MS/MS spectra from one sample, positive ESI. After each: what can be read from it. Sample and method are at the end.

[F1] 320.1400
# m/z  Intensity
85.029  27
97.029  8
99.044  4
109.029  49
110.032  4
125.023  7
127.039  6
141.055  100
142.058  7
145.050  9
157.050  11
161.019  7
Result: Fragments with one fitting formula: 109.029 C6H5O2+, 85.029 C4H5O2+. No confident formula. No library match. RT = 0.4 min

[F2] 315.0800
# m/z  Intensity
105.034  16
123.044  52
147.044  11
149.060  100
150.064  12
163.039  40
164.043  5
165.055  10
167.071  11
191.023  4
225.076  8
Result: Fragments with one fitting formula: 123.044 C7H7O2+. Tentative formulas, best first: C10H16N2NaO8+ 0.39. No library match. RT = 0.5 min

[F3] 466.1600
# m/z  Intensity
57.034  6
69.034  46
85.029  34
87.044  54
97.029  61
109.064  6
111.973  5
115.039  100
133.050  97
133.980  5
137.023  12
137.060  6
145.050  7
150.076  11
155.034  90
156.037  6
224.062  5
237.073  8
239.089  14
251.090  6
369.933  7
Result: Fragments with one fitting formula: 115.039 C5H7O3+, 97.029 C5H5O2+, 87.044 C4H7O2+, 85.029 C4H5O2+, 69.034 C4H5O+, 57.034 C3H5O+. Tentative formulas, best first: C24H24N3O7+ 0.16. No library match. RT = 0.7 min

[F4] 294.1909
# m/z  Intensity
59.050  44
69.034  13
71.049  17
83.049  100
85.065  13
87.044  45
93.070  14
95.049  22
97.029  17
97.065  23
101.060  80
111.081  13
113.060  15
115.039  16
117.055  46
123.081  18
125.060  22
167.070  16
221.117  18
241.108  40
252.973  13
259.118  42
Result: Ion formula probably C13H28NO6+. Another ion of the same compound would help confirm this. Estimated probability 0.53. RT = 0.8 min

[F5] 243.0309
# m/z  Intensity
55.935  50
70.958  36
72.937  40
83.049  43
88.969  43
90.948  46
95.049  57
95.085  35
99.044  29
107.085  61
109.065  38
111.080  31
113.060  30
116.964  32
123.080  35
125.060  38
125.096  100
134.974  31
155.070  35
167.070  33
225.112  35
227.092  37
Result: Fragments with one fitting formula: 107.085 C8H11+. No confident formula. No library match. RT = 0.9 min

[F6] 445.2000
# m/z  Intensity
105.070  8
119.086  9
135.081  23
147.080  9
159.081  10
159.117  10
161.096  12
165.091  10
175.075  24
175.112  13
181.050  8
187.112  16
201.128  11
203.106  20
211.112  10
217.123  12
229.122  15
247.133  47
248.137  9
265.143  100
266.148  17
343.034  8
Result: Fragments with one fitting formula: 159.117 C12H15+, 119.086 C9H11+, 105.070 C8H9+. Tentative formulas, best first: C28H29O5+ 0.43; C20H33N2O7S+ 0.19. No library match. RT = 1.5 min

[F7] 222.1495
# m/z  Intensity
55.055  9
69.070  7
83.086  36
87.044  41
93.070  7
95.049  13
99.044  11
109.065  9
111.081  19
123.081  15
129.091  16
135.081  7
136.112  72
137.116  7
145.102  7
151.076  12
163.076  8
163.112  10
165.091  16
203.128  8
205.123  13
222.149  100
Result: Neutral losses: NH3 to 205.123, C3H9N to 163.076. Ion formula probably C13H20NO2+. Estimated probability 0.65. RT = 1.6 min

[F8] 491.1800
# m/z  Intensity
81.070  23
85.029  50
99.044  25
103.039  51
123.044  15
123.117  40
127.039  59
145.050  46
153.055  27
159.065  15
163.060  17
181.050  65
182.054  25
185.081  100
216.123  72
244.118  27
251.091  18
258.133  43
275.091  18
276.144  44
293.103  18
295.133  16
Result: Fragments with one fitting formula: 153.055 C8H9O3+, 127.039 C6H7O3+, 123.117 C9H15+, 103.039 C4H7O3+, 85.029 C4H5O2+, 81.070 C6H9+. No confident formula. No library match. RT = 2.0 min

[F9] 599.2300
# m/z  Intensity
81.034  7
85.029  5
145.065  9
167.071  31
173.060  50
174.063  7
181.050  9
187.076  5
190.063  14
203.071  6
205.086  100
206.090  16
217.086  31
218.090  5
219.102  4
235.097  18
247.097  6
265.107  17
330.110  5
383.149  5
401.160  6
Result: Ion C28H39O14+, likely [M+H]+ of C28H38O14; structure open. A better scan would help confirm this. Estimated probability 0.79. RT = 2.2 min

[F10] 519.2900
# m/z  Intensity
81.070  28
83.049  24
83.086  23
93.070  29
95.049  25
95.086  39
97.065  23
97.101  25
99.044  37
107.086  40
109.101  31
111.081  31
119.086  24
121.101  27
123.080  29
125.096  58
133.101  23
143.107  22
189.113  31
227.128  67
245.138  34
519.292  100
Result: Ion formula probably C27H44NaO8+. Another ion of the same compound would help confirm this. Estimated probability 0.57. RT = 3.1 min

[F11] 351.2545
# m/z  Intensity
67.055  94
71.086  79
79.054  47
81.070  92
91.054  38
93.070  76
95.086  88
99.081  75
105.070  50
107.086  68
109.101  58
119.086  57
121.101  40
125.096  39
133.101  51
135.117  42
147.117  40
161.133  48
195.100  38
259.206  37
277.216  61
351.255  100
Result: Tentatively the lipid MG 18:3;O (C21H36O5, [M+H-H2O]+). Estimated probability 0.64. RT = 3.4 min

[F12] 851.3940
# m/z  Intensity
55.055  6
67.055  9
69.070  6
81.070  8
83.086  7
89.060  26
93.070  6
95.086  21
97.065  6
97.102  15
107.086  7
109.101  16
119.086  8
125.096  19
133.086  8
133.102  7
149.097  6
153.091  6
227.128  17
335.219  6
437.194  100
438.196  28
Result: Fragments with one fitting formula: 133.086 C6H13O3+, 119.086 C9H11+, 109.101 C8H13+, 97.102 C7H13+, 95.086 C7H11+, 89.060 C4H9O2+, 81.070 C6H9+, 67.055 C5H7+. Possible markers: 89.060 (polyethylene glycol unit). No confident formula. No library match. RT = 3.7 min

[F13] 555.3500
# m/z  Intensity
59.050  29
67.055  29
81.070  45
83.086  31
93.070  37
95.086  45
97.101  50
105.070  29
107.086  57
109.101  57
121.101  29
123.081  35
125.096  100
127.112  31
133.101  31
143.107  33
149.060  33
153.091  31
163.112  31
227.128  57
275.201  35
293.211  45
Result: Ion formula probably C30H51O9+. Another ion of the same compound would help confirm this. Estimated probability 0.70. RT = 3.8 min

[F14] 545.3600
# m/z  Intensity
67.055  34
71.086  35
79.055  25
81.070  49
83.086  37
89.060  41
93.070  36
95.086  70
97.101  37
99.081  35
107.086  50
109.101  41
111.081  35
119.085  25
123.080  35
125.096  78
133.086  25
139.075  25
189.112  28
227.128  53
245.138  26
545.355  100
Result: Fragments with one fitting formula: 109.101 C8H13+, 107.086 C8H11+, 97.101 C7H13+, 95.086 C7H11+, 93.070 C7H9+, 89.060 C4H9O2+, 83.086 C6H11+, 81.070 C6H9+. Possible markers: 89.060 (polyethylene glycol unit). Tentative formulas, best first: C29H54O7P+ 0.44. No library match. RT = 4.0 min

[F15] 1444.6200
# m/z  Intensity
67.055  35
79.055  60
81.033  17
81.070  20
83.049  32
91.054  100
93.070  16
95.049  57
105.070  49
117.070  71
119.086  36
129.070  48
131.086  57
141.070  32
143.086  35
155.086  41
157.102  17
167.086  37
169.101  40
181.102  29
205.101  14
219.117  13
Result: Fragments with one fitting formula: 155.086 C12H11+, 131.086 C10H11+, 129.070 C10H9+, 117.070 C9H9+, 105.070 C8H9+, 95.049 C6H7O+, 91.054 C7H7+, 79.055 C6H7+. Possible markers: 91.054 (benzyl or tropylium). No confident formula. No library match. RT = 4.1 min

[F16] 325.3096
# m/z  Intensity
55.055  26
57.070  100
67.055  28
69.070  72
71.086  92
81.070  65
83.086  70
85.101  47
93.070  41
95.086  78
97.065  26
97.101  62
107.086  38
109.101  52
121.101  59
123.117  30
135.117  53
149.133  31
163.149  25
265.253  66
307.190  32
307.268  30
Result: Probably FA 21:1, C21H40O2, as [M+H]+. Estimated probability 0.79. RT = 5.0 min

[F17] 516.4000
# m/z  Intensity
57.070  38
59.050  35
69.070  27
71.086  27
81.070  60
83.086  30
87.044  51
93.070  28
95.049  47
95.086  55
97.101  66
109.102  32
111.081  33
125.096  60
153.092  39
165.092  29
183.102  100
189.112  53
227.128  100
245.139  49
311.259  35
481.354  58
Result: Fragments with one fitting formula: 109.102 C8H13+, 97.101 C7H13+, 95.086 C7H11+, 95.049 C6H7O+, 87.044 C4H7O2+, 81.070 C6H9+, 59.050 C3H7O+, 57.070 C4H9+. Tentative formulas, best first: C27H54N3O6+ 0.22. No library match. RT = 5.0 min

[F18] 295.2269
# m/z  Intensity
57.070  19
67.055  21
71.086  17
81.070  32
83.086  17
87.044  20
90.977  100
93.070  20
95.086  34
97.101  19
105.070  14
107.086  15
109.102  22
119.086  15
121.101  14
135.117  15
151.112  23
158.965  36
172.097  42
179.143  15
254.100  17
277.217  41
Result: Neutral losses: H2O to 277.217. Ion C18H31O3+, likely [M+H]+ of C18H30O3; structure open. Estimated probability 0.75. RT = 5.1 min

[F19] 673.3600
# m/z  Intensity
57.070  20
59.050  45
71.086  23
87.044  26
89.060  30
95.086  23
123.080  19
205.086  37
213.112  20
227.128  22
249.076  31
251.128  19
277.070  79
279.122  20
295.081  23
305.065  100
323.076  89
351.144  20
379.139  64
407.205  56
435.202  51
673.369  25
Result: Fragments with one fitting formula: 95.086 C7H11+, 89.060 C4H9O2+, 87.044 C4H7O2+, 71.086 C5H11+, 59.050 C3H7O+, 57.070 C4H9+. Possible markers: 89.060 (polyethylene glycol unit). Tentative formulas, best first: C37H53O11+ 0.48. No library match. RT = 5.4 min

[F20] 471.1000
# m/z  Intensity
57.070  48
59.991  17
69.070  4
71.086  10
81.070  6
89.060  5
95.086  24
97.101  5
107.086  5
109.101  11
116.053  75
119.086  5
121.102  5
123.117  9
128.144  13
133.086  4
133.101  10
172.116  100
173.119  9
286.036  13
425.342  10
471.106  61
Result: Fragments with one fitting formula: 133.101 C10H13+, 128.144 C8H18N+, 123.117 C9H15+, 109.101 C8H13+, 95.086 C7H11+, 81.070 C6H9+, 71.086 C5H11+, 57.070 C4H9+. No confident formula. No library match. RT = 5.4 min

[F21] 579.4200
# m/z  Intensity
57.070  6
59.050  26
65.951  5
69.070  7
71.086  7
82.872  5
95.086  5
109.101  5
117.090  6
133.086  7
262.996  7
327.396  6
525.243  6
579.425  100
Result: Fragments with one fitting formula: 109.101 C8H13+, 95.086 C7H11+, 71.086 C5H11+, 69.070 C5H9+, 59.050 C3H7O+, 57.070 C4H9+. No confident formula. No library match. RT = 5.7 min

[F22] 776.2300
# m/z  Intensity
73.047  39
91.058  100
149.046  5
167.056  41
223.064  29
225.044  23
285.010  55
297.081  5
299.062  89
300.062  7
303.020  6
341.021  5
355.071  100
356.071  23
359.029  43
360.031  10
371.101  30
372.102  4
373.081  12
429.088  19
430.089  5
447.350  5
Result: Likely siloxane background ion. Estimated probability 0.95. RT = 5.9 min

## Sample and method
Organism: Homo sapiens
MS platform: Q Exactive
Time: day 4
Material: arm skin swab
Method: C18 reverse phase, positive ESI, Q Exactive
Extract: ethanol-water (9:1)
